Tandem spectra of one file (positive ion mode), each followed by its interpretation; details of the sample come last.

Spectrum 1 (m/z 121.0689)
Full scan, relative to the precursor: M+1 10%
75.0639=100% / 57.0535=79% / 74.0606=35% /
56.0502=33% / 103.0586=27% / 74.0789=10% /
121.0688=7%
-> Tentative composition C4H10NO3+. What was isolated is the M+1 isotope of that ion. RT = 10.7 min CE 40.

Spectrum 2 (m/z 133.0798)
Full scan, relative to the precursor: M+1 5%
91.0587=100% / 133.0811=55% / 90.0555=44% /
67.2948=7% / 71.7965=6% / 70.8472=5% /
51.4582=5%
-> The ion is C4H10N3O2+. What was isolated is the M+1 isotope of that ion. RT = 10.7 min CE 40.

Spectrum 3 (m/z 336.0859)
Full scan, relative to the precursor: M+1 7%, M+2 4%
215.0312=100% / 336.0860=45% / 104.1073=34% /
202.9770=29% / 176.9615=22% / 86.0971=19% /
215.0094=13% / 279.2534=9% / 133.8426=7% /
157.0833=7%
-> Unassigned. RT = 10.7 min CE 40.

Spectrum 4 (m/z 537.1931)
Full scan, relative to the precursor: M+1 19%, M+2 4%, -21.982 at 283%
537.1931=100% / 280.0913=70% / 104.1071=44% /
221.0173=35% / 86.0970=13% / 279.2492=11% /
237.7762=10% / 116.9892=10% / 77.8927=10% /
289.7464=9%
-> Unassigned. RT = 10.7 min CE 40.

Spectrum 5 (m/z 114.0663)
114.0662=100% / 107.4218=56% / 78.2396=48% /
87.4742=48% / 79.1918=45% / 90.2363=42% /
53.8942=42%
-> Tentative composition C4H8N3O+. Another ion of the same compound would help confirm this. Some main peaks are unassigned, so the spectrum may be mixed. RT = 10.8 min CE 40.

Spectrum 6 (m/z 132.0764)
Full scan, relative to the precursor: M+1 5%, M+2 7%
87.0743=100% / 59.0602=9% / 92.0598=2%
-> The ion is C4H10N3O2+. A better scan would help confirm this. Some main peaks are unassigned, so the spectrum may be mixed. RT = 10.9 min CE 40.

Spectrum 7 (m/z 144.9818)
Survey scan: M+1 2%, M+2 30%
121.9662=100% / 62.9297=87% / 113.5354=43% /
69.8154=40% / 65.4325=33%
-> Likely inorganic or metal-containing ion. (p = 0.80). RT = 10.9 min CE 40.

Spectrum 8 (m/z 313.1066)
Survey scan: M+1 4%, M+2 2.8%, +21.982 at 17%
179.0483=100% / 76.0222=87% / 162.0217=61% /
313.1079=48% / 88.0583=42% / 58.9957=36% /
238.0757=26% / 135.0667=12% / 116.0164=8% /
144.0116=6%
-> Losses from the precursor: C2H5NO2 to 238.0757. RT = 11.1 min CE 40.

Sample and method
Acquired on: Thermo Q Exactive Orbitrap
Material: DMEM with 10% fetal bovine serum
Run type: medium control
Run details: chromatography: HILIC; SeQuant ZIC-pHILIC 5um polymer, 150x2.1mm; group: VEH
Data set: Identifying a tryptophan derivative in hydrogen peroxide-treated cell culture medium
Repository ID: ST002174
